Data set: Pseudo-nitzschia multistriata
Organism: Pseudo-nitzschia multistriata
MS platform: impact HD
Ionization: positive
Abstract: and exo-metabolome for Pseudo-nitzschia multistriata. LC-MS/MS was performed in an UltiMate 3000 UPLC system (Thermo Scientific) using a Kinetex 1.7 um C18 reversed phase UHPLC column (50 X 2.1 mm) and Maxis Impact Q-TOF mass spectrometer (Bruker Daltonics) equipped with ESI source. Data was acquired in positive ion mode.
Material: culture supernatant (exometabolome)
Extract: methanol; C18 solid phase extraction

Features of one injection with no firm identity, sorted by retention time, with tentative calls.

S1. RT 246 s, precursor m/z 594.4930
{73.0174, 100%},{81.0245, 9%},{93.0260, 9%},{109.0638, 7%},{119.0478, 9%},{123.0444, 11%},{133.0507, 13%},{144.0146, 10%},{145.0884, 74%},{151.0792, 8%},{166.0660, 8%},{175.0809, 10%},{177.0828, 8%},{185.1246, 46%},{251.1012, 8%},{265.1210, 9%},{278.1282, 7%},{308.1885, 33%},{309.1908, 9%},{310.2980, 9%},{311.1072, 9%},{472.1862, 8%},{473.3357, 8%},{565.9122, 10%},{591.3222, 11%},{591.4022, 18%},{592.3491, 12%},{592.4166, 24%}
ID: Small ions: 133.0507 C6H5N4+, 123.0444 C7H7O2+.

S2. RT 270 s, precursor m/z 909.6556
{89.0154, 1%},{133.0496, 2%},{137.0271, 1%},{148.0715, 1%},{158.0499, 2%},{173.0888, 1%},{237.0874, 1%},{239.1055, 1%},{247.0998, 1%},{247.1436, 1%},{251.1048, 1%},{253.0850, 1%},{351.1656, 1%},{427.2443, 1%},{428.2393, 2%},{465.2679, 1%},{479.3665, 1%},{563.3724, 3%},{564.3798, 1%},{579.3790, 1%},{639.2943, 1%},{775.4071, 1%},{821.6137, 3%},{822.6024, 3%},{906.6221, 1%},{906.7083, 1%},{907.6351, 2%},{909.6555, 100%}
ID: Small ions: 133.0496 C5H9O4+.

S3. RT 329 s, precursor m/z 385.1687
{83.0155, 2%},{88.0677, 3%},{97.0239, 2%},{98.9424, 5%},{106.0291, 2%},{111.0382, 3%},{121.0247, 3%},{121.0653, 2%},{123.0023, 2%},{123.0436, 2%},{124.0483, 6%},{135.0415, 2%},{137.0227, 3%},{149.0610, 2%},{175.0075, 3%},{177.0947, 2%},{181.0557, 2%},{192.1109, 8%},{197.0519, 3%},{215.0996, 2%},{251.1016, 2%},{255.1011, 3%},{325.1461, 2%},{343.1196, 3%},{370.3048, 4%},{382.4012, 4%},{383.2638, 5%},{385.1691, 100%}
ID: Precursor loses C2H4O2 to 325.1461. Small ions: 123.0436 C7H7O2+, 121.0653 C8H9O+.

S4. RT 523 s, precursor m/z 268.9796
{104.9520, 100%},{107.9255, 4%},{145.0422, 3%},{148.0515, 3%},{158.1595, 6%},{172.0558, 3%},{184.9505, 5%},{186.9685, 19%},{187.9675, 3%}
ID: Likely inorganic or metal-containing ion. Confidence 0.80.
